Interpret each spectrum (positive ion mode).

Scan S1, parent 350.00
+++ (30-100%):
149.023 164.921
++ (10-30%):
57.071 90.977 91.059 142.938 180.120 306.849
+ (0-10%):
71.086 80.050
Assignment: By mass alone: 80.050 C5H6N+. Elutes at 60 s.

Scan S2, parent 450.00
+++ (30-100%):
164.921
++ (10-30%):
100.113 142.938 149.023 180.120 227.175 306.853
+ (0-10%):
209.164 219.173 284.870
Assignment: Likely inorganic or metal-containing ion. A better scan would help confirm this. Elutes at 60 s.

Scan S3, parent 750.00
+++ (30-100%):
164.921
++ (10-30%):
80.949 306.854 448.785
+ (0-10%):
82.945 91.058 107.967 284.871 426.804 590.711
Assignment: Likely siloxane background ion. A better scan would help confirm this. Elutes at 60 s.

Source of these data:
Source given for the study: Water
Method: in-house method, reversed-phase LC-HRMS
Material: drinking water passive sampler extract
Accession: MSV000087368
